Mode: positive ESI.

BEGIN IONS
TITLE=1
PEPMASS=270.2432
229.215 100 C14H29O2+
247.224 24
211.205 21 C14H27O+
97.101 9 C7H13+
111.115 9 C8H15+
251.237 8
137.132 8 C10H17+
248.229 7
109.100 6 C8H13+
123.116 6 C9H15+
230.220 5
193.197 5
95.085 4 C7H11+
219.209 3
151.149 3
212.206 3
121.106 3
112.121 3
237.224 2
89.062 2
END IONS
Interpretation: Tentative composition C16H32NO2+. RT 7.0 min.

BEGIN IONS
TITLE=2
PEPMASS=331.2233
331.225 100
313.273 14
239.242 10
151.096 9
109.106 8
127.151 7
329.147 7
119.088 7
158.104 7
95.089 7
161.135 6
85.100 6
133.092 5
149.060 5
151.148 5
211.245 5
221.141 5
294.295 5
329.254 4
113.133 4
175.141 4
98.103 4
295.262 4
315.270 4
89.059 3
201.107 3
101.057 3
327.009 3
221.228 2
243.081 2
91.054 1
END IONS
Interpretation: Small ions: 151.148 C11H19+, 113.133 C8H17+, 89.059 C4H9O2+. Possible markers: 89.059 (polyethylene glycol unit). RT 7.1 min.

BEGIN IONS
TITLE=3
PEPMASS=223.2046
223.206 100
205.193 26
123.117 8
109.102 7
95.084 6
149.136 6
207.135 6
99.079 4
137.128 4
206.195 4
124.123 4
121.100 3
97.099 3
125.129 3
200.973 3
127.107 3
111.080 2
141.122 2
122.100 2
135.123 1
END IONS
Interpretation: Ion C15H27O+, likely [M+H]+ of C15H26O; structure open. RT 6.9 min.

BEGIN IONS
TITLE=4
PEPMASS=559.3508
479.393 100 C26H55O7+
480.398 28
283.176 15 C12H27O7+
133.087 10 C6H13O3+
177.110 8 C8H17O4+
285.277 5 C18H37O2+
481.403 4
89.061 3
284.176 3
329.299 2
END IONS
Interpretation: Tentatively CCCCCCCCCCCCCCOCCOCCOCCOCCOCCOCCOS(=O)(=O)O or a related isomer (C26H54O10S, [M+H]+). RT 6.9 min.
Structure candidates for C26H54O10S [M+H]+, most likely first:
CCCCCCCCCCCCCCOCCOCCOCCOCCOCCOCCOS(=O)(=O)O, p=52%
something else, p=48%

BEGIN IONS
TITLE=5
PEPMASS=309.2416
277.218 100 C18H29O2+
309.241 55 C19H33O3+ (precursor)
278.220 19
151.110 16 C10H15O+
307.265 11
99.079 10
307.229 8
249.222 8 C17H29O+
193.132 7
177.131 7
231.203 7
161.136 6
262.226 6
163.152 6
105.073 5
93.069 5 C7H9+
149.133 5 C11H17+
109.104 5
189.128 5
175.151 5
179.143 5 C12H19O+
185.155 4
218.160 4
96.090 4
177.166 4
123.110 4
137.097 4
203.129 4
173.113 4
279.220 4
167.140 4
153.122 4
175.110 4
225.187 4
135.121 4
191.144 4
END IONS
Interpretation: Tentative composition C19H33O3+. RT 7.0 min.

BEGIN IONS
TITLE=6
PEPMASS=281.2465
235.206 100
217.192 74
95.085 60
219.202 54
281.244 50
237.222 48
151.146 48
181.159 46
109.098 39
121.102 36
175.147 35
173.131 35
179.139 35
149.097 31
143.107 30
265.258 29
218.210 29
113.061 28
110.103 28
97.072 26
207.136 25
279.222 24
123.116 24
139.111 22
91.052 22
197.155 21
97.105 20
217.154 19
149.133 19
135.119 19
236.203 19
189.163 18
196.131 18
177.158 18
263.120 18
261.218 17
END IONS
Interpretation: Losses from the precursor: C2H6O to 235.206. Small ions: 149.133 C11H17+, 123.116 C9H15+, 121.102 C9H13+, 95.085 C7H11+. RT 7.0 min.

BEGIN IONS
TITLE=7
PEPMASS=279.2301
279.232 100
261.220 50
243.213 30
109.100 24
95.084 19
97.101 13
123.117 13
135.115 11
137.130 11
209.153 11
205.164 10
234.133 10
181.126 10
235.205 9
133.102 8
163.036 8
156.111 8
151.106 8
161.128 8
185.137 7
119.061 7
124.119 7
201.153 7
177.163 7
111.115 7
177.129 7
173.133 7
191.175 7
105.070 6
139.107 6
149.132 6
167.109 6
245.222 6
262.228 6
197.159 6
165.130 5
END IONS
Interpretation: The ion is C18H31O2+. RT 7.1 min.

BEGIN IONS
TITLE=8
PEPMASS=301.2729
283.261 100 C18H35O2+
237.218 35
284.264 19
97.103 14
301.273 13 C18H37O3+ (precursor)
135.114 12
255.232 11 C16H31O2+
149.130 11
95.085 9 C7H11+
189.137 9
219.210 9 C16H27+
171.138 8 C10H19O2+
185.148 7
109.098 7
125.094 7
181.154 7
271.264 7 C17H35O2+
155.139 7
285.255 6
212.210 6
220.215 6
265.243 5
219.188 5
252.228 5
163.074 5
285.224 4
251.237 4
179.901 3
END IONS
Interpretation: Ion C18H37O3+, likely [M+H]+ of C18H36O3; structure open. This scan alone may not settle the call. RT 7.1 min.
Structure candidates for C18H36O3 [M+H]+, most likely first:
2-hydroxyoctadecanoate, CCCCCCCCCCCCCCCCC(O)C(=O)O, p=14%
2,4,6-tripentyl-1,3,5-trioxane, CCCCCC1OC(CCCCC)OC(CCCCC)O1, p=5%
something else, p=81%

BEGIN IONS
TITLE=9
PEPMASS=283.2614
283.265 100 C18H35O2+ (precursor)
237.219 61 C16H29O+
219.215 39
235.212 18
97.102 15 C7H13+
123.114 11
95.085 11 C7H11+
93.074 9
220.213 9
243.230 9 C15H31O2+
251.236 8 C17H31O+
239.200 8 C15H27O2+
125.132 8 C9H17+
149.134 8
253.212 7
221.188 7
212.147 6
236.205 5
167.154 5
233.226 5 C17H29+
223.214 5
185.157 5
238.233 5
139.154 5
266.061 5
139.109 5
122.993 4
218.198 4
281.145 4
217.173 4
191.184 4
97.067 4
157.124 4
195.175 4 C13H23O+
115.076 4 C6H11O2+
122.105 4
END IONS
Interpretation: Tentative composition C18H35O2+. RT 7.1 min.

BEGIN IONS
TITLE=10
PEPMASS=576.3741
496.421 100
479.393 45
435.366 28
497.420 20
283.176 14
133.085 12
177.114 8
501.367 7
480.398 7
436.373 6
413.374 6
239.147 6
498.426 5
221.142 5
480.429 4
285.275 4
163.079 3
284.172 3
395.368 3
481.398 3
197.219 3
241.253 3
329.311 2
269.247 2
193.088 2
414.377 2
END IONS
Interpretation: Tentative composition C26H58NO10S+. RT 6.9 min.

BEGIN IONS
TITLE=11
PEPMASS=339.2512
293.211 100 C18H29O3+
339.255 16 C20H35O4+ (precursor)
294.218 14
321.243 11 C20H33O3+
217.144 7 C11H21O4+
275.195 4
337.106 4
99.081 4
265.253 3
125.097 3
107.086 3
337.259 3
323.245 2
183.123 2
337.225 2
322.239 2
END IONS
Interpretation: Tentatively the lipid FA 18:3;O2 ethyl ester (C20H34O4, [M+H]+). RT 6.8 min.

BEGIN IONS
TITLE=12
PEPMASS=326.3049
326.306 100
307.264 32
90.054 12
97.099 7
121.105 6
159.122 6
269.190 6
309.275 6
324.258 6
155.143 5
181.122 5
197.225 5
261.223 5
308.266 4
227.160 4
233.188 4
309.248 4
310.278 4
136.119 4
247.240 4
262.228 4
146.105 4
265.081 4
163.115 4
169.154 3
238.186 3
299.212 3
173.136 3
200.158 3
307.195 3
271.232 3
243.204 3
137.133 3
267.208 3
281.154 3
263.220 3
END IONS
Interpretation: Tentative composition C20H40NO2+. RT 7.0 min.

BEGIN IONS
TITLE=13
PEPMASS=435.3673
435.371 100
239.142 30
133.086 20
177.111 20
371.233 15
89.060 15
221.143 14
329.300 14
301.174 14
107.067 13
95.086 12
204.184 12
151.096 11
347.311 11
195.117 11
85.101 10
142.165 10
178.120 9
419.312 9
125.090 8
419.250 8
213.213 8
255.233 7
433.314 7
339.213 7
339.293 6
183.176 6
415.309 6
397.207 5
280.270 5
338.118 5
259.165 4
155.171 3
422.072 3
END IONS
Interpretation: Tentative composition C24H51O6+. RT 6.9 min.

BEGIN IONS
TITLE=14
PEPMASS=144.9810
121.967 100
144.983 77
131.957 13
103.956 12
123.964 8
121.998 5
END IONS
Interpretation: Likely inorganic or metal-containing ion. RT 7.1 min.

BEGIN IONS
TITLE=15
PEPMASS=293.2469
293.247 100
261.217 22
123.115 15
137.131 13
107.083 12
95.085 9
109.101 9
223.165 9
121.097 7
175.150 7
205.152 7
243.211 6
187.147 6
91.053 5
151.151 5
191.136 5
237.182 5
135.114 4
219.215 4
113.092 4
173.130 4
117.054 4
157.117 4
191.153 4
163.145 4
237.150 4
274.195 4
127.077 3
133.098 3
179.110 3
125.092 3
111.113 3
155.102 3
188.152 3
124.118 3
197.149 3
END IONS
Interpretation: The ion is C19H33O2+. RT 6.8 min.

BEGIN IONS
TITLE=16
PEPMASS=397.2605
107.069 100 C4H11O3+
187.025 20 C4H11O6S+
317.306 17 C19H41O3+
108.073 6
89.059 4 C4H9O2+
END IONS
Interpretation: Tentatively 2-(2-pentadecoxyethoxy)ethyl hydrogen sulfate, CCCCCCCCCCCCCCCOCCOCCOS(=O)(=O)O or a related isomer (C19H40O6S, [M+H]+). RT 7.0 min.
Structure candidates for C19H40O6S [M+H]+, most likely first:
2-(2-pentadecoxyethoxy)ethyl hydrogen sulfate, CCCCCCCCCCCCCCCOCCOCCOS(=O)(=O)O, p=62%
something else, p=38%

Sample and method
Source: Homo sapiens
Instrument: maXis
Preparation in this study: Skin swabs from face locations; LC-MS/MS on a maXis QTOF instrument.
Sample: time: day 1, 24 hours after first use; treatment: Colgate facial cleanser; material: facial skin swab
Project: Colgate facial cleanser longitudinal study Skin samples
